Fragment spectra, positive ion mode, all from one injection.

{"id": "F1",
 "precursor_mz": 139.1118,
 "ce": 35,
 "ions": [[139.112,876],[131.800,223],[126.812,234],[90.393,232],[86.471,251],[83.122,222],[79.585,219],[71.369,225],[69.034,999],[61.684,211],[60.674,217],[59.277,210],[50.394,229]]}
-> The ion is C9H15O+. This scan alone may not settle the call. Much of the strong signal is not assigned to this ion. Eluted at 10.7 min.

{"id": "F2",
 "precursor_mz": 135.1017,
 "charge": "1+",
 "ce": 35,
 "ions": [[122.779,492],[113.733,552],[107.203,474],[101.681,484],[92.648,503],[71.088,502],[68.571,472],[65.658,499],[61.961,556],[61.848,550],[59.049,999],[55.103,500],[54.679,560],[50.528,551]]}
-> Ion C6H15O3+, likely [M+H]+ of C6H14O3; structure open. Much of the strong signal is not assigned to this ion. Eluted at 10.7 min.

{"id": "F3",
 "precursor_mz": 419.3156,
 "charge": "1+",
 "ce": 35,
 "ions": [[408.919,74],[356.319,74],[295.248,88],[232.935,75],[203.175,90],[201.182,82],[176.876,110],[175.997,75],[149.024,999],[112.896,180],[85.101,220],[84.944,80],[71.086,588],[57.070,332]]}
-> Ion C26H43O4+, likely [M+H]+ of C26H42O4; structure open. Likely class: Benzene and substituted derivatives. This scan alone may not settle the call. Confidence 0.93. Eluted at 10.7 min.
Possible structures for C26H42O4 [M+H]+ (probability): Diisononyl phthalate, CC(C)CCCCCCOC(=O)c1ccccc1C(=O)OCCCCCCC(C)C: 30% | Bis(3,5,5-trimethylhexyl) phthalate, CC(CCOC(=O)c1ccccc1C(=O)OCCC(C)CC(C)(C)C)CC(C)(C)C: 6% | Dinonyl phthalate, CCCCCCCCCOC(=O)c1ccccc1C(=O)OCCCCCCCCC: 3% | Octyl decyl phthalate, CCCCCCCCCCOC(=O)c1ccccc1C(=O)OCCCCCCCC: 3% | other: 58%
Peak formulas, by exact mass: 57.070 C4H9+ | 71.086 C5H11+ | 85.101 C6H13+ | 149.024 C8H5O3+

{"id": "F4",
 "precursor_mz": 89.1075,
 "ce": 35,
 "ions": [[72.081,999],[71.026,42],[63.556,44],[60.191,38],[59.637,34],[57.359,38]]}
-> Ion C4H13N2+, likely [M+H]+ of C4H12N2; structure open. Likely class: Organonitrogen compounds. This scan alone may not settle the call. Confidence 0.80. Eluted at 10.7 min.
Possible structures for C4H12N2 [M+H]+ (probability): Putrescine, NCCCCN: 33% | 1,1-Dimethylethylenediamine, CN(C)CCN: 4% | N-Ethylethylenediamine, CCNCCN: 3% | other: 60%
Peak formulas, by exact mass: 72.081 C4H10N+ (NH3 lost)

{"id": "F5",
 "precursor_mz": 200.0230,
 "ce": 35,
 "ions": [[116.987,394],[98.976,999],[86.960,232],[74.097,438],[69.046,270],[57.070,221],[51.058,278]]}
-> Reads as inorganic or metal-containing ion. This scan alone may not settle the call. Confidence 0.78. Eluted at 10.7 min.

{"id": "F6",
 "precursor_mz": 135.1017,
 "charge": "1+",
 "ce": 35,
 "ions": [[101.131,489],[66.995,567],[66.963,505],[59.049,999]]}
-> Ion C6H15O3+, likely [M+H]+ of C6H14O3; structure open. Much of the strong signal is not assigned to this ion. Eluted at 10.8 min.

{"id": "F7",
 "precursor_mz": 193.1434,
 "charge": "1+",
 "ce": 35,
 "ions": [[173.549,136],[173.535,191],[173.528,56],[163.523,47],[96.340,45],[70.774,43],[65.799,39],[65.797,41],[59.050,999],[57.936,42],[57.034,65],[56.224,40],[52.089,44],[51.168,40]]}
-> The ion is C9H21O4+. Confidence 0.93. Eluted at 10.8 min.
Possible structures for C9H20O4 [M+H]+ (probability): 2-[2-(2-hydroxypropoxy)propoxy]propan-1-ol, CC(O)COC(C)COC(C)CO: 30% | CC(CO)OCCCOCCCO (in silico): 3% | other: 67%
Peak formulas, by exact mass: 57.034 C3H5O+ | 59.050 C3H7O+

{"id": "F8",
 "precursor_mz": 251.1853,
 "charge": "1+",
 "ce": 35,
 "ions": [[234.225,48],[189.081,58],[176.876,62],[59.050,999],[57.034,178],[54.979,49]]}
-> [M+H]+ of C12H26O5; best candidate, uncertain: Tetrapropylene glycol, CC(O)COC(C)COC(C)COC(C)CO. Likely class: Organooxygen compounds. Confidence 0.53. Eluted at 10.8 min.
Possible structures for C12H26O5 [M+H]+ (probability): Tetrapropylene glycol, CC(O)COC(C)COC(C)COC(C)CO: 53% | CC(O)COC(C)COCC(C)OCC(C)O: 6% | 1-[2-[2-(2-hydroxypropoxy)propoxy]propoxy]propan-2-ol, CC(O)COCC(C)OCC(C)OCC(C)O: 5% | CC(O)COCC(C)OC(C)COCC(C)O: 5% | 3-[3-[3-(3-hydroxypropoxy)propoxy]propoxy]propan-1-ol, OCCCOCCCOCCCOCCCO: 5% | other: 26%
Peak formulas, by exact mass: 57.034 C3H5O+ | 59.050 C3H7O+

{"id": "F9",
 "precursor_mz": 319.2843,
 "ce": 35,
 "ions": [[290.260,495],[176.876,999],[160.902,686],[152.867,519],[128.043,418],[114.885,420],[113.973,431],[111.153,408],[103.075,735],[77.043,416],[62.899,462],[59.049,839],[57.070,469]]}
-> Best ion formula, uncertain: C18H39O4+. This ion alone may not settle the call. Much of the strong signal is not assigned to this ion. Eluted at 10.8 min.

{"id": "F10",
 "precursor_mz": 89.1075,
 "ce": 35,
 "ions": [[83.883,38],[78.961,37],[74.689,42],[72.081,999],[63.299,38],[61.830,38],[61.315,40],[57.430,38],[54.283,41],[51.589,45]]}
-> Ion C4H13N2+, likely [M+H]+ of C4H12N2; structure open. Likely class: Organonitrogen compounds. Confidence 0.88. Eluted at 10.8 min.
Possible structures for C4H12N2 [M+H]+ (probability): Putrescine, NCCCCN: 30% | 1,1-Dimethylethylenediamine, CN(C)CCN: 6% | N-Ethylethylenediamine, CCNCCN: 3% | other: 61%
Peak formulas, by exact mass: 72.081 C4H10N+ (NH3 lost)

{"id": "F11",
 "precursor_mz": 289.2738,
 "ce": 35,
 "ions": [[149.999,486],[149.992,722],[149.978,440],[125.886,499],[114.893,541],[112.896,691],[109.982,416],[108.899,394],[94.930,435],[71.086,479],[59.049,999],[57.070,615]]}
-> Best ion formula, uncertain: C17H37O3+. This scan alone may not settle the call. Much of the strong signal is not assigned to this ion. Eluted at 10.8 min.

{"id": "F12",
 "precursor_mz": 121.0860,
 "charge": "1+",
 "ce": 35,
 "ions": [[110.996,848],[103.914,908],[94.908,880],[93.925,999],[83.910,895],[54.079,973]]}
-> Ion C5H13O3+, likely [M+H]+ of C5H12O3; structure open. Much of the strong signal is not assigned to this ion. Eluted at 10.8 min.

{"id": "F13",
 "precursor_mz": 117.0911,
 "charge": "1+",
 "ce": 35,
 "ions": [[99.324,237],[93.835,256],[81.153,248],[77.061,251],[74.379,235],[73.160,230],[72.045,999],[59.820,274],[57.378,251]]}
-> The ion is C6H13O2+. This scan alone may not settle the call. Much of the strong signal is not assigned to this ion. Eluted at 10.8 min.

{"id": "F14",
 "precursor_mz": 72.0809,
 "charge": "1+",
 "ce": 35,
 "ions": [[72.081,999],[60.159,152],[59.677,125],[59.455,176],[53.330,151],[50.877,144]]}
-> The ion is C4H10N+. This ion alone may not settle the call. Eluted at 10.8 min.

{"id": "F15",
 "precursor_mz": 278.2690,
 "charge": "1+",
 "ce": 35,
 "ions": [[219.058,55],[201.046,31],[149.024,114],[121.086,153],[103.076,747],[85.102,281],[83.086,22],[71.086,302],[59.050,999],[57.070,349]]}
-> Tentatively 1-[2-(2-methoxyethoxy)ethoxy]decane, CCCCCCCCCCOCCOCCOC or a related isomer (C15H32O3, [M+NH4]+). Likely class: Organooxygen compounds. Confidence 0.52. Eluted at 10.8 min.
Possible structures for C15H32O3 [M+NH4]+ (probability): 1-[2-(2-methoxyethoxy)ethoxy]decane, CCCCCCCCCCOCCOCCOC: 52% | 2-(1-decoxypropan-2-yloxy)ethanol, CCCCCCCCCCOCC(C)OCCO: 4% | other: 44%
Peak formulas, by exact mass: 57.070 C4H9+ | 59.050 C3H7O+ | 71.086 C5H11+ | 85.102 C6H13+ | 103.076 C5H11O2+ | 121.086 C5H13O3+

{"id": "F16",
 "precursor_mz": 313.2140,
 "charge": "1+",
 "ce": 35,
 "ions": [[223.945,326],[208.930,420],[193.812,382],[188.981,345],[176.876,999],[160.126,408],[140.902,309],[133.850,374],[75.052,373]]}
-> The ion is C16H34KO3+. This ion alone may not settle the call. Much of the strong signal is not assigned to this ion. Eluted at 10.8 min.

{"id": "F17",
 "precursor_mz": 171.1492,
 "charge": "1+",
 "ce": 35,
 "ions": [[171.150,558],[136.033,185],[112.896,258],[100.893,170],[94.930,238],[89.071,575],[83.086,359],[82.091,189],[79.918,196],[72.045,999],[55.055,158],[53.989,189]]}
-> [M+H]+ of C9H18N2O; best candidate, uncertain: 3-Cyclohexyl-1,1-dimethylurea, CN(C)C(=O)NC1CCCCC1. Confidence 0.59. Eluted at 10.9 min.
Possible structures for C9H18N2O [M+H]+ (probability): 3-Cyclohexyl-1,1-dimethylurea, CN(C)C(=O)NC1CCCCC1: 59% | N,N,4,4,6-pentamethyl-5,6-dihydro-1,3-oxazin-2-amine, CC1CC(C)(C)N=C(N(C)C)O1: 5% | other: 36%
Peak formulas, by exact mass: 55.055 C4H7+ | 72.045 C3H6NO+ (C6H13N lost) | 83.086 C6H11+ (C3H8N2O lost) | 89.071 C3H9N2O+ (C6H10 lost) | 171.150 precursor

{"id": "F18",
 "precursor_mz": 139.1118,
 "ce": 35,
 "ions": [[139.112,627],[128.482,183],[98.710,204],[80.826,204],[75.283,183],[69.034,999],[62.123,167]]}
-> Ion C9H15O+, likely [M+H]+ of C9H14O; structure open. This scan alone may not settle the call. Confidence 0.82. Eluted at 10.9 min.
Possible structures for C9H14O [M+H]+ (probability): Isophorone, CC1=CC(=O)CC(C)(C)C1: 24% | Nona-2,5-dien-4-one, CC=CC(=O)C=CCCC: 4% | 6-methylocta-2,5-dien-4-one, CC=CC(=O)C=C(C)CC: 4% | other: 68%
Peak formulas, by exact mass: 69.034 C4H5O+ (C5H10 lost) | 139.112 precursor

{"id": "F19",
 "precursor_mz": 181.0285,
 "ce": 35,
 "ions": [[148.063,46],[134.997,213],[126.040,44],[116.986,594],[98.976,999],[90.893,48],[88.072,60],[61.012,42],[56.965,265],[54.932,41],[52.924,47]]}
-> Reads as inorganic or metal-containing ion. Confidence 0.80. Eluted at 10.9 min.

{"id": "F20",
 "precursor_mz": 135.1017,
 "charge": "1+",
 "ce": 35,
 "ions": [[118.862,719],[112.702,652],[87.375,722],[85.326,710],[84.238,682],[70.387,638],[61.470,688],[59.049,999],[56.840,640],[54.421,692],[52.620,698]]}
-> The ion is C6H15O3+. This scan alone may not settle the call. Much of the strong signal is not assigned to this ion. Eluted at 10.9 min.

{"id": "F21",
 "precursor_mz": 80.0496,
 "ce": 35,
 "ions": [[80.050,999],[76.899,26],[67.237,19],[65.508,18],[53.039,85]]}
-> The ion is C5H6N+. This scan alone may not settle the call. Confidence 0.96. Eluted at 10.9 min.
Peak formulas, by exact mass: 53.039 C4H5+ (HCN lost) | 80.050 precursor

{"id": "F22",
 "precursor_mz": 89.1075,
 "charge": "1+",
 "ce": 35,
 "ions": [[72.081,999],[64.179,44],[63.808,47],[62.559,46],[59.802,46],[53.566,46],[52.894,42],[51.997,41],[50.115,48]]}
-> Ion C4H13N2+, likely [M+H]+ of C4H12N2; structure open. Likely class: Organonitrogen compounds. Confidence 0.90. Eluted at 10.9 min.
Possible structures for C4H12N2 [M+H]+ (probability): Putrescine, NCCCCN: 37% | 1,1-Dimethylethylenediamine, CN(C)CCN: 6% | other: 57%
Peak formulas, by exact mass: 72.081 C4H10N+ (NH3 lost)

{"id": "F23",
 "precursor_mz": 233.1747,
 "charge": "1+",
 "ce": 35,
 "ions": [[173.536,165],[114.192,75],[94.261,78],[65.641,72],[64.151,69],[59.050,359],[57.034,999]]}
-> The ion is C12H25O4+. Confidence 0.99. Eluted at 10.9 min.
Peak formulas, by exact mass: 57.034 C3H5O+ | 59.050 C3H7O+

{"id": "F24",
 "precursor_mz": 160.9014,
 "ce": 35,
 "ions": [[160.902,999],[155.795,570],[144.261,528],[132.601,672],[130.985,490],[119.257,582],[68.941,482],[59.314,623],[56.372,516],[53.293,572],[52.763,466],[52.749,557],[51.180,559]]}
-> Reads as inorganic or metal-containing ion. This scan alone may not settle the call. Confidence 0.78. Eluted at 10.9 min.

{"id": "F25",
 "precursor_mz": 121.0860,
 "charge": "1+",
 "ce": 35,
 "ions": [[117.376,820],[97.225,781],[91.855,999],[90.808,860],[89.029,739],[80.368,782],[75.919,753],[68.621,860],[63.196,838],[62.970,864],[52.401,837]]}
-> Best ion formula, uncertain: C5H13O3+. Much of the strong signal is not assigned to this ion. Eluted at 10.9 min.

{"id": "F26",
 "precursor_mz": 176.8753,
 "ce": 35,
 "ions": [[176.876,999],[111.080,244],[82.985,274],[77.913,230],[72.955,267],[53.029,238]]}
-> Reads as inorganic or metal-containing ion. Confidence 0.65. Eluted at 10.9 min.

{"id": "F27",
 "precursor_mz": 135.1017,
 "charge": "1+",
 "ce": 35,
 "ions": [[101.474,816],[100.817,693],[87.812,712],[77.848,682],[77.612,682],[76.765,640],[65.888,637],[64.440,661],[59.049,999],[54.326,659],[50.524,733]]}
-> The ion is C6H15O3+. This scan alone may not settle the call. Much of the strong signal is not assigned to this ion. Eluted at 11.0 min.

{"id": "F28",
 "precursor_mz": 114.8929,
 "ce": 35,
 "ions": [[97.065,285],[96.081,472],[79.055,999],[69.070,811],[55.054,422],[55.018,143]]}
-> Unassigned. The spectrum may be mixed. Eluted at 11.0 min.

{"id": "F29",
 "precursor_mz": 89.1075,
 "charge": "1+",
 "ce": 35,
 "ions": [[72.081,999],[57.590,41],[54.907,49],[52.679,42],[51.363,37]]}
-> Ion C4H13N2+, likely [M+H]+ of C4H12N2; structure open. Likely class: Organonitrogen compounds. This scan alone may not settle the call. Confidence 0.85. Eluted at 11.0 min.
Possible structures for C4H12N2 [M+H]+ (probability): Putrescine, NCCCCN: 33% | 1,1-Dimethylethylenediamine, CN(C)CCN: 5% | N-Ethylethylenediamine, CCNCCN: 4% | other: 58%
Peak formulas, by exact mass: 72.081 C4H10N+ (NH3 lost)

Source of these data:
Organism or sample type: Vibrio cholerae
MS platform: Thermo Fusion Orbitrap
Strain: N16961 background
Method: hilic pos
Material: bacterial cells
Sample: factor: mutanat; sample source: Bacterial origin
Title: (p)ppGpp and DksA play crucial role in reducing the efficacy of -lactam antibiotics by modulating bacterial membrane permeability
